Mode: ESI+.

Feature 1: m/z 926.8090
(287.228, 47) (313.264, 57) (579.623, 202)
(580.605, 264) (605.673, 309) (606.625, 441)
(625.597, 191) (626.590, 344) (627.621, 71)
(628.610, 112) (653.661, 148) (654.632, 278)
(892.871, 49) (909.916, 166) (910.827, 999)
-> Ion formula probably C59H108NO6+. Retention time: 71.3 min.

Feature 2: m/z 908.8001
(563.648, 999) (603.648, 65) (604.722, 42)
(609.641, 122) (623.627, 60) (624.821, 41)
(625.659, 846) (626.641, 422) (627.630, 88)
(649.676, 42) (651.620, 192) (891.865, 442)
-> Ion formula probably C59H106NO5+. Another ion of the same compound would help confirm this. Estimated probability 0.58. Retention time: 71.5 min.
Annotated peaks: 563.648 C40H83+; 626.641 C40H84NO3+

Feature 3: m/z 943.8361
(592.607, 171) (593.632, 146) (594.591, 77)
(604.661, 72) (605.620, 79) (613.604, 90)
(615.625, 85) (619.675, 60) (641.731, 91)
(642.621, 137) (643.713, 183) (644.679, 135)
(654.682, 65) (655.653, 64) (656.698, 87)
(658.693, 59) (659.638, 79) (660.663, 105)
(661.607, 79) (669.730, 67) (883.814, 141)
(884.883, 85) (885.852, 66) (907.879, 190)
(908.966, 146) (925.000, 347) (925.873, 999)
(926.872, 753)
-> Ion formula probably C59H111N2O6+. Another ion of the same compound would help confirm this. Retention time: 71.4 min.

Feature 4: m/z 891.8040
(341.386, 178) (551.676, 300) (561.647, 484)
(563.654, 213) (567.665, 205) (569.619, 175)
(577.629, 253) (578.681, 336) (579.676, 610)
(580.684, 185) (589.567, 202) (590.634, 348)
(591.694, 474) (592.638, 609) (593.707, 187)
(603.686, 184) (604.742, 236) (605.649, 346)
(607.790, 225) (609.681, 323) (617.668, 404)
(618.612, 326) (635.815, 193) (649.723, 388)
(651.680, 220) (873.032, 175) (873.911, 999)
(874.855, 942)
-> Ion formula probably C55H107N2O6+. Another ion of the same compound would help confirm this. Retention time: 71.3 min.

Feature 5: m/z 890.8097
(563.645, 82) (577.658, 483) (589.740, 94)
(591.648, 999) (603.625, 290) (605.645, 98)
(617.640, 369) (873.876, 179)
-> Ion formula probably C56H108NO6+. This scan alone may not settle the call. Retention time: 71.6 min.

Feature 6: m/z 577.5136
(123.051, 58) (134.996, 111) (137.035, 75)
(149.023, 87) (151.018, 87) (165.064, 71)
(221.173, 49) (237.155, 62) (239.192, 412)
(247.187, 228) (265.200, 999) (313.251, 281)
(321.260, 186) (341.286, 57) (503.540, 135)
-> Ion formula probably C37H69O4+. This scan alone may not settle the call. Retention time: 71.5 min.

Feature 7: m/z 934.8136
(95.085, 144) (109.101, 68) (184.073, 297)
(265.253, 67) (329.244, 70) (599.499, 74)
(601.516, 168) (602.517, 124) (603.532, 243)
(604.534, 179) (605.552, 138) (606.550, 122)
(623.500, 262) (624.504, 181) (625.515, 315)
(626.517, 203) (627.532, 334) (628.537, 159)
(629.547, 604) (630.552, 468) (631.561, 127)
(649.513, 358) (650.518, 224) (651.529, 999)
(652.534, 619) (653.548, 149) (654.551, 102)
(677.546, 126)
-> Ion formula probably C61H108NO5+. Retention time: 71.5 min.

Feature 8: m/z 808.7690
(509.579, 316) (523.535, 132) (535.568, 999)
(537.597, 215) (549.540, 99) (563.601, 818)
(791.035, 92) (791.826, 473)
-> Ion formula probably C51H102NO5+. This scan alone may not settle the call. Retention time: 71.8 min.

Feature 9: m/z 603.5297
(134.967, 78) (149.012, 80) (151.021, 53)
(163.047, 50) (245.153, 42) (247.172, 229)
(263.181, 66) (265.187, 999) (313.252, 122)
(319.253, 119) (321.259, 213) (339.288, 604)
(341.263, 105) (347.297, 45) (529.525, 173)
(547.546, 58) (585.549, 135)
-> Ion formula probably C39H71O4+. Retention time: 71.6 min.

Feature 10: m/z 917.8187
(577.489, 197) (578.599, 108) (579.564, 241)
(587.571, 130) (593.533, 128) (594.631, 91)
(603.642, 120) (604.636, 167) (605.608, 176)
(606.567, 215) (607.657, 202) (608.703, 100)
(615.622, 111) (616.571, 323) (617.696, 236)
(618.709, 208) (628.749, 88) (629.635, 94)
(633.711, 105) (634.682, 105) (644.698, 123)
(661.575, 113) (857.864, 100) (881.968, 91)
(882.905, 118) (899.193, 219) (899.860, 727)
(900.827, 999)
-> Ion formula probably C57H109N2O6+. This scan alone may not settle the call. Retention time: 71.3 min.

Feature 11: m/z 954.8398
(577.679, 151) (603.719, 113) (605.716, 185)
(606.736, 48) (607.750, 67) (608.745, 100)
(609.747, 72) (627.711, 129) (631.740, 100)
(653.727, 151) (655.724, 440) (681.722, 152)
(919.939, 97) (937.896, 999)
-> Ion formula probably C61H112NO6+. Retention time: 71.7 min.

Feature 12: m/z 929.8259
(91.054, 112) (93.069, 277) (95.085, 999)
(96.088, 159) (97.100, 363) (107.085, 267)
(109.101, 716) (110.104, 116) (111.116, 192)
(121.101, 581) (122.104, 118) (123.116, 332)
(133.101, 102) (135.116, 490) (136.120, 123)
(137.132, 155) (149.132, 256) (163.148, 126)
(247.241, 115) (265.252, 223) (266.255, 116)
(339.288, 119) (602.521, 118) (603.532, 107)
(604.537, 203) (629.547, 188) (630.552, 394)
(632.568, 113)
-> Ion formula probably C59H110NO6+. Retention time: 71.5 min.

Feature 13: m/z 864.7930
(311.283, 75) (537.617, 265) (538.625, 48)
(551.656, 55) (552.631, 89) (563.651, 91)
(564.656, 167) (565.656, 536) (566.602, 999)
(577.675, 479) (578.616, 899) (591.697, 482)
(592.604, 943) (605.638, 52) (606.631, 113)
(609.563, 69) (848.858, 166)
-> Ion formula probably C54H106NO6+. This scan alone may not settle the call. Retention time: 71.5 min.

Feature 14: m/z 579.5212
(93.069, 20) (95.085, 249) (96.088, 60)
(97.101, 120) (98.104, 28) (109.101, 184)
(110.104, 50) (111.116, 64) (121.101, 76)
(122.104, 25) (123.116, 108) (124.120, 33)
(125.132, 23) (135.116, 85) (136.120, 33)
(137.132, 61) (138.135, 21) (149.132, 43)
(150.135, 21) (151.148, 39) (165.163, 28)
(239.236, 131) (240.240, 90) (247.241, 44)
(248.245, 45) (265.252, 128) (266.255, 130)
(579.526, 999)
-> Small ions: 165.163 C12H21+, 151.148 C11H19+, 149.132 C11H17+, 137.132 C10H17+, 135.116 C10H15+, 125.132 C9H17+, 123.116 C9H15+, 121.101 C9H13+, 111.116 C8H15+, 109.101 C8H13+, 97.101 C7H13+, 95.085 C7H11+, 93.069 C7H9+. Formula candidates: C39H67N2O+ (70% of fragment height). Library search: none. Retention time: 71.3 min.

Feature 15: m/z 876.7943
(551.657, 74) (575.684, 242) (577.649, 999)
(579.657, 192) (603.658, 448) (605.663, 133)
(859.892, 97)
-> Composition C55H106NO6+; not identified further. This scan alone may not settle the call. Retention time: 71.6 min.

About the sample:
Organism or sample type: Homo sapiens
Mass spectrometer: LTQ Orbitrap Velos
Treatment: mock infection
Material: Calu-3 2B4 cells
Method: lipidomics, positive mode
Time: 7 hours
Study: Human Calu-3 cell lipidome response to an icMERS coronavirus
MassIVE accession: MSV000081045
